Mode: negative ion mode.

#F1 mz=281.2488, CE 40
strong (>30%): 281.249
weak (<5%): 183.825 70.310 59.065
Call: Tentative composition C18H33O2-. A better scan would help confirm this. Observed at 900 s.

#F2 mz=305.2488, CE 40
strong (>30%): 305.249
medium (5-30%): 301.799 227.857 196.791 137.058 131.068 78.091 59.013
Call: Tentative composition C20H33O2-. A better scan would help confirm this. Observed at 881 s.

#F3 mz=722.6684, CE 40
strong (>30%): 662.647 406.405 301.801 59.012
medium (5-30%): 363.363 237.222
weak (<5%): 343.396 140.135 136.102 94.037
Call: The ion is C45H88NO5-. Observed at 540 s.

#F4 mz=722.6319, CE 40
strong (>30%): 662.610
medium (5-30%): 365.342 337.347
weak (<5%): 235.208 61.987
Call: A weak lead: Cer 42:2;O3, C42H81NO4, [M+CH3COO]-. Another ion of the same compound would help confirm this. Estimated probability 0.69. Observed at 469 s.
Annotated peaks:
- 662.610 C42H80NO4- (loss of C2H4O2)
- 365.342 C24H45O2-
- 337.347 C23H45O-
- 235.208 C16H27O-

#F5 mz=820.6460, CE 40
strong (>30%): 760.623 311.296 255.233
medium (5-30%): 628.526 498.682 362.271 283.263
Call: A weak lead: PC O-36:0, C44H90NO7P, [M+HCOO]-. Estimated probability 0.60. Observed at 453 s.
Annotated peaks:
- 760.623 C43H87NO7P- (loss of C2H4O2)
- 311.296 C20H39O2-
- 283.263 C18H35O2-
- 255.233 C16H31O2-

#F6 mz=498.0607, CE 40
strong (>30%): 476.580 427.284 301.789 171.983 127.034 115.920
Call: Reads as inorganic or metal-containing ion. Estimated probability 0.65. Observed at 760 s.

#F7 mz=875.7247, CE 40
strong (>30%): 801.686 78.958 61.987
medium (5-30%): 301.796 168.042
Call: Tentative composition C49H100N2O8P-. Observed at 483 s.

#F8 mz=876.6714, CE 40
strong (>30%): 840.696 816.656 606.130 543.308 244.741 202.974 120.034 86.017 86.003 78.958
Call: Tentative composition C48H95NO10P-. Observed at 490 s.

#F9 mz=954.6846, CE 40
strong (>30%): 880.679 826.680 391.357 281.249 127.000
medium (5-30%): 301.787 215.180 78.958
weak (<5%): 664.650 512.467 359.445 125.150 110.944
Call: Tentative composition C51H97NNaO13-. Another ion of the same compound would help confirm this. Observed at 473 s.

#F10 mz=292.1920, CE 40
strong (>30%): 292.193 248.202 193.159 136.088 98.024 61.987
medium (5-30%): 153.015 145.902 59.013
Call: Tentative composition C17H26NO3-. Another ion of the same compound would help confirm this. Estimated probability 0.58. Observed at 651 s.
Annotated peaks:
- 292.193 C17H26NO3- (precursor)
- 248.202 C16H26NO- (loss of CO2)
- 193.159 C13H21O- (loss of C4H5NO2)
- 136.088 C9H12O-•
- 98.024 C4H4NO2-
- 59.013 C2H3O2-

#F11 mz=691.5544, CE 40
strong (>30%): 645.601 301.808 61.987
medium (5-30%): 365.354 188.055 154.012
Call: Reads as inorganic or metal-containing ion. Estimated probability 0.65. The spectrum may be mixed. Observed at 456 s.

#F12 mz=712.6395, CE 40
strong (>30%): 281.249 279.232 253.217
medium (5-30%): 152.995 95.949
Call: Candidate ion formulas, none certain: C43H87NO4P- 0.24; C44H87ClNO3- 0.10. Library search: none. The spectrum may be mixed. Observed at 556 s.

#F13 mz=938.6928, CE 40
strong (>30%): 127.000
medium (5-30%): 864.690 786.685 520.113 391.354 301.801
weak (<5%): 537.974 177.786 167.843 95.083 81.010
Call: Tentative composition C51H97NNaO12-. Another ion of the same compound would help confirm this. Observed at 484 s.

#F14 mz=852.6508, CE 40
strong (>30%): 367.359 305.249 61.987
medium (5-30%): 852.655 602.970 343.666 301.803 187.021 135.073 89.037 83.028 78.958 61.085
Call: The ion is C49H91NO8P-. A better scan would help confirm this. Observed at 508 s.

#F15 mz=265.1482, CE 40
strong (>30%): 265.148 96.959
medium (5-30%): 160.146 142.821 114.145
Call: Tentative composition C12H25O4S-. Observed at 807 s.

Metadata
Species: Homo sapiens; Rickettsia parkeri
Mass spectrometer: Thermo Q Exactive HF hybrid Orbitrap
Material: A549 cells
Time: 4 days
Strain: A549
Treatment: Rickettsia parkeri infection
Title: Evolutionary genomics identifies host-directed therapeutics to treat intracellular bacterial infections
